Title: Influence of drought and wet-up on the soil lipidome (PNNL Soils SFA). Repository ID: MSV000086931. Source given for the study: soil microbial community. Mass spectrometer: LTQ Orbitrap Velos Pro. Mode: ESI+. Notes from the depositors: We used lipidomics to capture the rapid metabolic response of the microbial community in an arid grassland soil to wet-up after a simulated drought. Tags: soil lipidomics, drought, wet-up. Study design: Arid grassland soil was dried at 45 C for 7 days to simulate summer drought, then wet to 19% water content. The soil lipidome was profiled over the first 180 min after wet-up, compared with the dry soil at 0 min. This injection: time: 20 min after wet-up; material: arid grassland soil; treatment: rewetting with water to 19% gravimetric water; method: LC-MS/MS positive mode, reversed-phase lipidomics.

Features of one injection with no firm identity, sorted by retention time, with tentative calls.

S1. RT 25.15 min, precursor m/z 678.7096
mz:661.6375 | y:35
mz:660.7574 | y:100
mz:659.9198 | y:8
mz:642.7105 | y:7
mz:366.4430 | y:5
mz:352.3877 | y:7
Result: Likely inorganic or metal-containing ion. A better scan would help confirm this.

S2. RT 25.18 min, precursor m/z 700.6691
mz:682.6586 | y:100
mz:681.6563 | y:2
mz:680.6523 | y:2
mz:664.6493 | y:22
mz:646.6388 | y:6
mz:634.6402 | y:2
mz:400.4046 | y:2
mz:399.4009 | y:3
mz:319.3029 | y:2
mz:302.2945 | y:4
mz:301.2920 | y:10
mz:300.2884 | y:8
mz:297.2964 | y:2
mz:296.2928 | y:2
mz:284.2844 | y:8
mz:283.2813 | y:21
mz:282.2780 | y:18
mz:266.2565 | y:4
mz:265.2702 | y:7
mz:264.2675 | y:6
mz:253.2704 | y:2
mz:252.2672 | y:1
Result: The ion is C43H88NO5+. The selected precursor is its M+2 isotope peak.

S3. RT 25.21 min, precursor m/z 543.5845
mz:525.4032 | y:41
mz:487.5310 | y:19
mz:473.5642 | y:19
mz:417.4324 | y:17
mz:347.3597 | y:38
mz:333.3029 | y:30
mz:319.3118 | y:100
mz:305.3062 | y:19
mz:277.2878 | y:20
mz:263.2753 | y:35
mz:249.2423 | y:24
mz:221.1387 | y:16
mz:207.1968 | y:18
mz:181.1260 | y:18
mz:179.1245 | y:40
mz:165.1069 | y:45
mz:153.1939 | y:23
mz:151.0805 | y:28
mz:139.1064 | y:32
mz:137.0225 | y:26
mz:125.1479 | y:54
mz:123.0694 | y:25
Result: Best ion formula, uncertain: C39H75+. A better scan would help confirm this. Some main peaks are unassigned, so the spectrum may be mixed.
